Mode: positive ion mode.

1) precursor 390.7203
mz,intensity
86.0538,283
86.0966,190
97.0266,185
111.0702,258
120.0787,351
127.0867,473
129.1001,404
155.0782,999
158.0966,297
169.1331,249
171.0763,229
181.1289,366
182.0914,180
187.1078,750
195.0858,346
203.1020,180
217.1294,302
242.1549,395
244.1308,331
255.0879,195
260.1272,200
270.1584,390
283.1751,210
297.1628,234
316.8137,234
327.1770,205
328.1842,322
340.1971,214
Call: Fragments with one fitting formula: 158.0966 C11H12N+, 86.0966 C5H12N+. Possible markers: 86.0966 (leucine or isoleucine immonium). Elutes at 2.0 min.

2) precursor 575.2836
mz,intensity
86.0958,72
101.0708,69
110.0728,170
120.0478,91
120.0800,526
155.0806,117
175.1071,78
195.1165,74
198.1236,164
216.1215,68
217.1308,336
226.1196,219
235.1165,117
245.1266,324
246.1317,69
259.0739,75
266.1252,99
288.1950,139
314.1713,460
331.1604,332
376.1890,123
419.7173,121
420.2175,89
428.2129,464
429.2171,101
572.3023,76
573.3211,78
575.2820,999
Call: Likely NC(=O)CCC(NC(=O)C1CCCN1C(=O)C1CCCN1C(=O)C(N)Cc1ccccc1)C(=O)NC(CO)C(=O)O or a close isomer (C27H38N6O8, [M+H]+). Class: Polypeptides. Elutes at 2.1 min.
Ranked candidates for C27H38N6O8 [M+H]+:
NC(=O)CCC(NC(=O)C1CCCN1C(=O)C1CCCN1C(=O)C(N)Cc1ccccc1)C(=O)NC(CO)C(=O)O: 0.70
none of these: 0.30
Peak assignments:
86.0958 C5H12N+
101.0708 C4H9N2O+
155.0806 C7H11N2O2+
175.1071 C7H15N2O3+
195.1165 C15H15+
198.1236 C9H16N3O2+
216.1215 C10H18NO4+
245.1266 C14H17N2O2+
266.1252 C11H16N5O3+
288.1950 C18H26NO2+
314.1713 C14H24N3O5+
331.1604 C13H23N4O6+
376.1890 C24H26NO3+
428.2129 C18H30N5O7+
575.2820 C27H39N6O8+ precursor

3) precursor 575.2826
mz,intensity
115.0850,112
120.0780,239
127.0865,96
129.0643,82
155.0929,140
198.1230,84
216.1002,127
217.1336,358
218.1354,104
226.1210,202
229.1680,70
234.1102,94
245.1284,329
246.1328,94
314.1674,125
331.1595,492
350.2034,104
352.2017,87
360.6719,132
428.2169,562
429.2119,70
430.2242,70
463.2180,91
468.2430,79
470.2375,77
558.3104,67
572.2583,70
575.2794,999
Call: Likely NC(=O)CCC(NC(=O)C1CCCN1C(=O)C1CCCN1C(=O)C(N)Cc1ccccc1)C(=O)NC(CO)C(=O)O or a close isomer (C27H38N6O8, [M+H]+). Class: Polypeptides. Elutes at 2.0 min.
Ranked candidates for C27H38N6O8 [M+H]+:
NC(=O)CCC(NC(=O)C1CCCN1C(=O)C1CCCN1C(=O)C(N)Cc1ccccc1)C(=O)NC(CO)C(=O)O: 0.72
none of these: 0.28
Peak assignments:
127.0865 C6H11N2O+
155.0929 C6H11N4O+
198.1230 C9H16N3O2+
216.1002 C13H14NO2+
217.1336 C13H17N2O+
226.1210 C15H16NO+
229.1680 C15H21N2+
245.1284 C14H17N2O2+
331.1595 C13H23N4O6+
350.2034 C13H28N5O6+
352.2017 C21H26N3O2+
428.2169 C23H30N3O5+
429.2119 C22H29N4O5+
463.2180 C22H31N4O7+
468.2430 C21H34N5O7+
470.2375 C24H32N5O5+
575.2794 C27H39N6O8+ precursor

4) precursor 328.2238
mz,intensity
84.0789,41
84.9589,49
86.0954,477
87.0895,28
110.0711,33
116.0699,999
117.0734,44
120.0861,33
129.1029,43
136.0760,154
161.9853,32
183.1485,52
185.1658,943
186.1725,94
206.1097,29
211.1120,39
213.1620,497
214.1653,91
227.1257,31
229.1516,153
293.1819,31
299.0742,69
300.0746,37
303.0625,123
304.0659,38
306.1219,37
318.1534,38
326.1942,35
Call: Composition C16H30N3O4+; not identified further. This scan alone may not settle the call. Elutes at 2.0 min.

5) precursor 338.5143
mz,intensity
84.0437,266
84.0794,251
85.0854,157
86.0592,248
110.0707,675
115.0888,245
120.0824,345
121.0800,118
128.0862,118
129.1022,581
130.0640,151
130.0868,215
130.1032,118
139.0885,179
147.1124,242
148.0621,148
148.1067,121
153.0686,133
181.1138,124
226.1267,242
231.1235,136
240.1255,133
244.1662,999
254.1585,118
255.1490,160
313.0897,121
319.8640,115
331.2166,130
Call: Fragments with one fitting formula: 130.0868 C6H12NO2+, 86.0592 C4H8NO+, 84.0794 C5H10N+, 84.0437 C4H6NO+. Possible markers: 84.0794 (lysine or pipecolate immonium), 84.0437 (glutamate or glutamine fragment). Elutes at 2.1 min.

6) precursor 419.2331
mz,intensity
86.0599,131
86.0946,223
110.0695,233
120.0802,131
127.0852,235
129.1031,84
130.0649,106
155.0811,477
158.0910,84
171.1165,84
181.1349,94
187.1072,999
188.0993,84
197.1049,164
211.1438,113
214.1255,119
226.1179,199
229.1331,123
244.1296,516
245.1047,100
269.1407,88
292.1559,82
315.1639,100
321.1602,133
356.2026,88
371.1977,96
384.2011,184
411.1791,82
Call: Fragments with one fitting formula: 171.1165 C13H15+, 130.0649 C9H8N+, 129.1031 C6H13N2O+, 86.0599 C4H8NO+. Elutes at 2.1 min.

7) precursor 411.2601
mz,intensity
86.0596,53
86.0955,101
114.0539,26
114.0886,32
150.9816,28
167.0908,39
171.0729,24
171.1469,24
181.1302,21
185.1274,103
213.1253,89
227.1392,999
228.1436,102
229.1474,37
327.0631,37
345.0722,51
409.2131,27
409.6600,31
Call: Likely formula C20H34N4O5 ([M+H]+, ion C20H35N4O5+). Elutes at 1.9 min.
Peak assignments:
86.0596 C4H8NO+
86.0955 C5H12N+
185.1274 C9H17N2O2+
227.1392 C11H19N2O3+

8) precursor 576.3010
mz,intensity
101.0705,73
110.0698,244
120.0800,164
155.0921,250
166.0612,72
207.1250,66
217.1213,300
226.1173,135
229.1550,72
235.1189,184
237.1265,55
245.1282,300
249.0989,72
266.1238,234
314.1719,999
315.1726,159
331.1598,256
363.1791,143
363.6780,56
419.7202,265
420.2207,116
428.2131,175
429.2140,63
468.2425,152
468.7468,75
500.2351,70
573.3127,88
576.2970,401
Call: Likely formula C28H41N5O8 ([M+H]+, ion C28H42N5O8+). This scan alone may not settle the call. Elutes at 2.1 min.
Peak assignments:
101.0705 C4H9N2O+
110.0698 C5H8N3+
155.0921 C6H11N4O+
166.0612 C7H8N3O2+
217.1213 C14H17O2+
226.1173 C10H16N3O3+
229.1550 C11H21N2O3+
235.1189 C11H15N4O2+
237.1265 C17H17O+
245.1282 C14H17N2O2+
331.1598 C13H23N4O6+
363.1791 C20H27O6+
428.2131 C18H30N5O7+
468.2425 C21H34N5O7+
500.2351 C26H34N3O7+ (C2H8N2O lost)
576.2970 C28H42N5O8+ precursor

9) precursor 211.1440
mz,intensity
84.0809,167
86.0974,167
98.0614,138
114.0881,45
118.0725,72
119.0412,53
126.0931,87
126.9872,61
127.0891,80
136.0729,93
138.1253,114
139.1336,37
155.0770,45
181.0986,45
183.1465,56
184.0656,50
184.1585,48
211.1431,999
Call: Likely formula C11H18N2O2 ([M+H]+, ion C11H19N2O2+). Elutes at 2.0 min.

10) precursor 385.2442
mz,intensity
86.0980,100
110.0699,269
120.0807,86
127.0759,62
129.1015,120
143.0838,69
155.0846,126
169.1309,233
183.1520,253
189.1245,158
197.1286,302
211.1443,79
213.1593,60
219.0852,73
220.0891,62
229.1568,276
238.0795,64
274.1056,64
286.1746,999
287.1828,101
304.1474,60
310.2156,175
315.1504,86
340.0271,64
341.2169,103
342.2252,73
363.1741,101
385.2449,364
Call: Likely formula C18H32N4O5 ([M+H]+, ion C18H33N4O5+). Elutes at 1.9 min.
Peak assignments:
110.0699 C5H8N3+
127.0759 C7H11O2+
129.1015 C6H13N2O+
155.0846 C12H11+
189.1245 C11H15N3+•
197.1286 C10H17N2O2+
211.1443 C11H19N2O2+
213.1593 C11H21N2O2+
229.1568 C16H21O+
286.1746 C13H24N3O4+ (C5H9NO lost)
341.2169 C16H29N4O4+ (C2H4O lost)
385.2449 C18H33N4O5+ precursor

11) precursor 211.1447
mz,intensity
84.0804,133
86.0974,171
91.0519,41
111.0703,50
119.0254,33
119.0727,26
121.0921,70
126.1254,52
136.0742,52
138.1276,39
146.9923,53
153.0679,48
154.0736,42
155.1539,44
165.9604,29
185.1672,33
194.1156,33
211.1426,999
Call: Likely formula C11H18N2O2 ([M+H]+, ion C11H19N2O2+). Elutes at 2.0 min.

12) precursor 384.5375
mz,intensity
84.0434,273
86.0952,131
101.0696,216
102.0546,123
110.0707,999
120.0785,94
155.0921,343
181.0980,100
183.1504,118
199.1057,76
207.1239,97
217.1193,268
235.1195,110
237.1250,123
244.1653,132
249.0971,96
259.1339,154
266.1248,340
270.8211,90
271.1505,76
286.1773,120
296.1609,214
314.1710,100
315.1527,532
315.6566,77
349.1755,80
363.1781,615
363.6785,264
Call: Fragments with one fitting formula: 102.0546 C4H8NO2+, 101.0696 C4H9N2O+, 86.0952 C5H12N+. Elutes at 2.1 min.

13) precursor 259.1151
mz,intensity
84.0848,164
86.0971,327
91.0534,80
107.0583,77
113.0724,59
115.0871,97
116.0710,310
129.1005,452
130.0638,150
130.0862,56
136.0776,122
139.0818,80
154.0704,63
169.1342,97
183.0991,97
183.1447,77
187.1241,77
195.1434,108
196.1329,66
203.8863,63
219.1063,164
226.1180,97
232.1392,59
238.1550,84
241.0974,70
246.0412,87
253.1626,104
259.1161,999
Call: Fragments with one fitting formula: 116.0710 C5H10NO2+, 115.0871 C5H11N2O+. Elutes at 1.9 min.

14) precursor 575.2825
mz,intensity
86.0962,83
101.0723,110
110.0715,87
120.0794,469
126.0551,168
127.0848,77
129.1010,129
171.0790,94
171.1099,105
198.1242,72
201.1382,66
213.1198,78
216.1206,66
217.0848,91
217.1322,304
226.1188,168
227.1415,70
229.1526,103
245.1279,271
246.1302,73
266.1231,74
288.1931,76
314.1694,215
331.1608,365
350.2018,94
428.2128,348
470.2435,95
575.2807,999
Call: Ion formula probably C27H39N6O8+. Elutes at 2.0 min.
Ranked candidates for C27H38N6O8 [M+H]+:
NC(=O)CCC(NC(=O)C1CCCN1C(=O)C1CCCN1C(=O)C(N)Cc1ccccc1)C(=O)NC(CO)C(=O)O: 0.20
none of these: 0.80
Peak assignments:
86.0962 C5H12N+
110.0715 C5H8N3+
126.0551 C6H8NO2+
129.1010 C6H13N2O+
171.0790 C12H11O+
201.1382 C13H17N2+
213.1198 C5H17N4O5+
217.0848 C13H13O3+
217.1322 C13H17N2O+
226.1188 C10H16N3O3+
227.1415 C16H19O+
245.1279 C14H17N2O2+
314.1694 C14H24N3O5+
331.1608 C13H23N4O6+
350.2018 C13H28N5O6+
428.2128 C18H30N5O7+
470.2435 C20H34N6O7+•
575.2807 C27H39N6O8+ precursor

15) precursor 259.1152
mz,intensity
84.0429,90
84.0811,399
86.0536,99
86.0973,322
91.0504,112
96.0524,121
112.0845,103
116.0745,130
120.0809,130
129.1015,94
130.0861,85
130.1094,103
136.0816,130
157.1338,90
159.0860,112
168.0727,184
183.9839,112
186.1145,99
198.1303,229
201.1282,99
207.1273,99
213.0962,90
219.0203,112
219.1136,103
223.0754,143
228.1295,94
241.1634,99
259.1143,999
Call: Fragments with one fitting formula: 84.0811 C5H10N+. Possible markers: 84.0811 (lysine or pipecolate immonium). Elutes at 1.9 min.

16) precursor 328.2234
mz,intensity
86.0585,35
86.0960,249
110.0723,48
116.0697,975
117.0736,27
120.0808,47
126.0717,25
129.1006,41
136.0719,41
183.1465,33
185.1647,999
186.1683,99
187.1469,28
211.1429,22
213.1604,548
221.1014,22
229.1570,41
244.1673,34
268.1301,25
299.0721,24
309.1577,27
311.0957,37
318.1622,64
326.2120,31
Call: [M+H]+ of C16H29N3O4; a weak lead is Leu-Val-Pro, CC(C)CC(N)C(=O)NC(C(=O)N1CCCC1C(=O)O)C(C)C or something close to it. Class: Carboxylic acids and derivatives. Elutes at 2.0 min.
Ranked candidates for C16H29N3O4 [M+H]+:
Ile-Val-Pro, CCC(C)C(N)C(=O)NC(C(=O)N1CCCC1C(=O)O)C(C)C: 0.10
Val-Ile-Pro, CCC(C)C(NC(=O)C(N)C(C)C)C(=O)N1CCCC1C(=O)O: 0.08
Leu-Val-Pro, CC(C)CC(N)C(=O)NC(C(=O)N1CCCC1C(=O)O)C(C)C: 0.06
Val-Leu-Pro, CC(C)CC(NC(=O)C(N)C(C)C)C(=O)N1CCCC1C(=O)O: 0.04
none of these: 0.72
Peak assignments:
86.0960 C5H12N+
116.0697 C5H10NO2+
129.1006 C6H13N2O+
136.0719 C3H10N3O3+
185.1647 C10H21N2O+
213.1604 C11H21N2O2+

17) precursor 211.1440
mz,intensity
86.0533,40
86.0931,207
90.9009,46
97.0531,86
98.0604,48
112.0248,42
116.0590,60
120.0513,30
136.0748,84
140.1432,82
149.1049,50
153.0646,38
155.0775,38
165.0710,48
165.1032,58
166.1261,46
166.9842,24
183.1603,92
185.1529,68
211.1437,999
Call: Ion formula probably C11H19N2O2+. Elutes at 2.0 min.

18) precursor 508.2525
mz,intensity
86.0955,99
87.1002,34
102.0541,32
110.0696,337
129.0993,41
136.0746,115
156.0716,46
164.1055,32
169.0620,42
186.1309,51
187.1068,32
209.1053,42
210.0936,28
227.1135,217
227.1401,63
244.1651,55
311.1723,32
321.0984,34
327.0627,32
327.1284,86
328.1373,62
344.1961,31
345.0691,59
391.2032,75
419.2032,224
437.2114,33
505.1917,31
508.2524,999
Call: Likely formula C22H33N7O7 ([M+H]+, ion C22H34N7O7+). This scan alone may not settle the call. Elutes at 1.9 min.
Peak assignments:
86.0955 C5H12N+
102.0541 C4H8NO2+
136.0746 C8H10NO+
169.0620 C10H7N3+•
187.1068 C8H15N2O3+
209.1053 C14H13N2+
227.1401 C11H19N2O3+
244.1651 C11H22N3O3+
327.1284 C13H19N4O6+
344.1961 C19H26N3O3+
391.2032 C15H29N5O7+•
419.2032 C19H27N6O5+ (C3H7NO2 lost)
437.2114 C19H29N6O6+ (C3H5NO lost)
508.2524 C22H34N7O7+ precursor

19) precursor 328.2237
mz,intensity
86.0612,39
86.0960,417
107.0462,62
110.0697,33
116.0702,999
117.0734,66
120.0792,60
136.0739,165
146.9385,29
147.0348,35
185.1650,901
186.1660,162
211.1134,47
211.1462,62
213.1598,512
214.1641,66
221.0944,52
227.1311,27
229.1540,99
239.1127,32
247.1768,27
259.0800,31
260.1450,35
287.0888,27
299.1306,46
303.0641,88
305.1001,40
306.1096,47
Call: Likely formula C16H29N3O4 ([M+H]+, ion C16H30N3O4+). This scan alone may not settle the call. Elutes at 1.9 min.
Ranked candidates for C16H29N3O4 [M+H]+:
Val-Leu-Pro, CC(C)CC(NC(=O)C(N)C(C)C)C(=O)N1CCCC1C(=O)O: 0.13
Ile-Val-Pro, CCC(C)C(N)C(=O)NC(C(=O)N1CCCC1C(=O)O)C(C)C: 0.12
Leu-Val-Pro, CC(C)CC(N)C(=O)NC(C(=O)N1CCCC1C(=O)O)C(C)C: 0.11
Val-Ile-Pro, CCC(C)C(NC(=O)C(N)C(C)C)C(=O)N1CCCC1C(=O)O: 0.09
none of these: 0.55
Peak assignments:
86.0960 C5H12N+
116.0702 C5H10NO2+
185.1650 C10H21N2O+
213.1598 C11H21N2O2+
229.1540 C11H21N2O3+ (C5H9NO lost)

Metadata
Species named by the depositors: Homo sapiens
MS platform: maXis
Setting: anaerobic
Medium: brain heart infusion broth
Strain: Gardnerella vaginalis JCP7275
Extract: SPE, 100% methanol elution
Method: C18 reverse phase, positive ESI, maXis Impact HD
Material: culture supernatant
Title: HMP cultures full set
Accession: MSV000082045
